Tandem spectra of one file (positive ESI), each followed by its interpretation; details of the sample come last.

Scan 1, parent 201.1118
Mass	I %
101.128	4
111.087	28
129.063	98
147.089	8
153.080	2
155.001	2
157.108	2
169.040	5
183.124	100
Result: Ion formula probably C10H17O4+. This scan alone may not settle the call. Much of the strong signal is not assigned to this ion. RT 6.6 min.

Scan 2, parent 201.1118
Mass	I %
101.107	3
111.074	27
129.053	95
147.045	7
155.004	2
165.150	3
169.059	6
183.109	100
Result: Ion formula probably C10H17O4+. This scan alone may not settle the call. Much of the strong signal is not assigned to this ion. RT 6.6 min.

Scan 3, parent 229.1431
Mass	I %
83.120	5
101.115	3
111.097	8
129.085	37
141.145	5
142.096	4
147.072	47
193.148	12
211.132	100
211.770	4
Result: Ion formula probably C12H21O4+. This scan alone may not settle the call. (p = 0.73). RT 6.6 min.
Assigned peaks: 211.132 C12H19O3+

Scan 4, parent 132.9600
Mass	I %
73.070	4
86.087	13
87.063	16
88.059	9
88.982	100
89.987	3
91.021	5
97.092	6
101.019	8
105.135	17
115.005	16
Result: Reads as inorganic or metal-containing ion. This scan alone may not settle the call. (p = 0.78). RT 6.6 min.

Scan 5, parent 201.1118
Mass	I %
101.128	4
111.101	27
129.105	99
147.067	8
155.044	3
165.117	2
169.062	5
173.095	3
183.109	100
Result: Ion formula probably C10H17O4+. This scan alone may not settle the call. Much of the strong signal is not assigned to this ion. RT 6.7 min.

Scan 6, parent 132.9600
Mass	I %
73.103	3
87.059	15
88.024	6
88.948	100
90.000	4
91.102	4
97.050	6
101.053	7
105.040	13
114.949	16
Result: Reads as inorganic or metal-containing ion. (p = 0.80). RT 6.5 min.

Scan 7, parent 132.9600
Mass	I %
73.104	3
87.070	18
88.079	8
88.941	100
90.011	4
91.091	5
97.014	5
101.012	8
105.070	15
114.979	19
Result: Reads as inorganic or metal-containing ion. This scan alone may not settle the call. (p = 0.78). RT 6.6 min.

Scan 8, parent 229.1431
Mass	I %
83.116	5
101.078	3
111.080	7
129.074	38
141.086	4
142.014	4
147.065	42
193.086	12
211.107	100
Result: Ion formula C12H21O4+; adduct and structure open. This scan alone may not settle the call. Much of the strong signal is not assigned to this ion. RT 6.6 min.

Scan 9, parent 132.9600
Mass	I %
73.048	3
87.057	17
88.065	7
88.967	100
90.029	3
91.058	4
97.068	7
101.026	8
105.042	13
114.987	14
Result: Reads as inorganic or metal-containing ion. This scan alone may not settle the call. (p = 0.78). RT 6.6 min.

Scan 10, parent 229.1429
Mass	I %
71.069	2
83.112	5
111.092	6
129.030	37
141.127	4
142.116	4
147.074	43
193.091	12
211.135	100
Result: C12H21O4+; most likely C12H20O4 as [M+H]+. No structure assigned. This scan alone may not settle the call. (p = 0.71). RT 6.6 min.
Assigned peaks: 211.135 C12H19O3+

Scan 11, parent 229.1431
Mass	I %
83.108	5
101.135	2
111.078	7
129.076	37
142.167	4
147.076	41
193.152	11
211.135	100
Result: Ion formula probably C12H21O4+. This scan alone may not settle the call. (p = 0.86). RT 6.6 min.
Assigned peaks: 211.135 C12H19O3+

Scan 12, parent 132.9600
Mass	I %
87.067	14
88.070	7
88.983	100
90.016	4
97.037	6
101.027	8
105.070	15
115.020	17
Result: Reads as inorganic or metal-containing ion. This scan alone may not settle the call. (p = 0.78). RT 6.5 min.

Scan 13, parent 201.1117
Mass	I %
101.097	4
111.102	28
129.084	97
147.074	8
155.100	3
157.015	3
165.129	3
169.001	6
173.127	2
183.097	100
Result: Ion formula probably C10H17O4+. This scan alone may not settle the call. Much of the strong signal is not assigned to this ion. RT 6.6 min.

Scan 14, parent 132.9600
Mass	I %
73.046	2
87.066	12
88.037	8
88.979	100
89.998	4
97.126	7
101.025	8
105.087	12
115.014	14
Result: Reads as inorganic or metal-containing ion. This scan alone may not settle the call. (p = 0.78). RT 6.6 min.

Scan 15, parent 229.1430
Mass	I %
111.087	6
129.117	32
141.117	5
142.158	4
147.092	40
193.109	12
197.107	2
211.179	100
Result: Ion formula C12H21O4+; adduct and structure open. This scan alone may not settle the call. Much of the strong signal is not assigned to this ion. RT 6.5 min.

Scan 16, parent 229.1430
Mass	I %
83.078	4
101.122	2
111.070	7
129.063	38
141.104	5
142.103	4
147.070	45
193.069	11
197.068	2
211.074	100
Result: Ion formula probably C12H21O4+. This scan alone may not settle the call. Much of the strong signal is not assigned to this ion. RT 6.6 min.

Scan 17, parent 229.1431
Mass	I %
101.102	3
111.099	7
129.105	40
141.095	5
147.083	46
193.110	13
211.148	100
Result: Ion formula probably C12H21O4+. This scan alone may not settle the call. Much of the strong signal is not assigned to this ion. RT 6.7 min.

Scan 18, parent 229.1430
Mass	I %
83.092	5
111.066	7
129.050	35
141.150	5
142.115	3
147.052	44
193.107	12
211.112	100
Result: Ion formula probably C12H21O4+. This scan alone may not settle the call. Much of the strong signal is not assigned to this ion. RT 6.5 min.

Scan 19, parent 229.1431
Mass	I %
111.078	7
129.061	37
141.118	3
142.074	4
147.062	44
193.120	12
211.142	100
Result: Ion formula probably C12H21O4+. This scan alone may not settle the call. Much of the strong signal is not assigned to this ion. RT 6.5 min.

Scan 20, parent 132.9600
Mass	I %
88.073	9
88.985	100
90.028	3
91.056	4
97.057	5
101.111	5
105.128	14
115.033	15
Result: Reads as inorganic or metal-containing ion. This scan alone may not settle the call. (p = 0.78). RT 6.6 min.

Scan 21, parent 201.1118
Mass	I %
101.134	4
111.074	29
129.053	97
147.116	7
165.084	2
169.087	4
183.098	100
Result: Ion formula probably C10H17O4+. This scan alone may not settle the call. RT 6.5 min.

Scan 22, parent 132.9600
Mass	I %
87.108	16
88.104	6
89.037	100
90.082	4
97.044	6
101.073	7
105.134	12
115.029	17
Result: Reads as inorganic or metal-containing ion. This scan alone may not settle the call. (p = 0.78). RT 6.5 min.

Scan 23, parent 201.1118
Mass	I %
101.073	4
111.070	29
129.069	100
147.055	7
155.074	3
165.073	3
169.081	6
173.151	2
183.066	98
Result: Ion formula probably C10H17O4+. This scan alone may not settle the call. Much of the strong signal is not assigned to this ion. RT 6.6 min.

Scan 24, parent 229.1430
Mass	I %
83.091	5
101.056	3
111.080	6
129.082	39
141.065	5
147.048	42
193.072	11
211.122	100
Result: Ion formula probably C12H21O4+. This scan alone may not settle the call. Much of the strong signal is not assigned to this ion. RT 6.6 min.

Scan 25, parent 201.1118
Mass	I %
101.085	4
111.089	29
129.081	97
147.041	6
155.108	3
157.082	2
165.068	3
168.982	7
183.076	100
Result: Ion formula probably C10H17O4+. This scan alone may not settle the call. Much of the strong signal is not assigned to this ion. RT 6.5 min.

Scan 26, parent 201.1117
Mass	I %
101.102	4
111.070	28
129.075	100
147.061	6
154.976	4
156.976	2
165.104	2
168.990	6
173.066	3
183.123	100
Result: Ion formula probably C10H17O4+. This scan alone may not settle the call. Much of the strong signal is not assigned to this ion. RT 6.6 min.

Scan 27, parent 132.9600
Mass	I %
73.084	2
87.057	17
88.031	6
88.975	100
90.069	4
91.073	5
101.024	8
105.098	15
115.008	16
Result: Reads as inorganic or metal-containing ion. This scan alone may not settle the call. (p = 0.78). RT 6.5 min.

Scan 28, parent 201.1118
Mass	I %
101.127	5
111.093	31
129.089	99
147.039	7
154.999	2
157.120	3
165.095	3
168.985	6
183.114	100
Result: Ion formula probably C10H17O4+. This scan alone may not settle the call. Much of the strong signal is not assigned to this ion. RT 6.5 min.

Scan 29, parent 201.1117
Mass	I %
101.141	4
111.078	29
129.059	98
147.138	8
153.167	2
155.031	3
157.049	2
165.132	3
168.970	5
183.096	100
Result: Ion formula probably C10H17O4+. This scan alone may not settle the call. Much of the strong signal is not assigned to this ion. RT 6.5 min.

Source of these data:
Species: Homo sapiens
MS platform: LTQ Orbitrap Velos (Thermo Scientific)
Study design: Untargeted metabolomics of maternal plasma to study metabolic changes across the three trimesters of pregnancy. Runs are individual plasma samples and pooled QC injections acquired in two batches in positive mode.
Material: maternal plasma
Dataset: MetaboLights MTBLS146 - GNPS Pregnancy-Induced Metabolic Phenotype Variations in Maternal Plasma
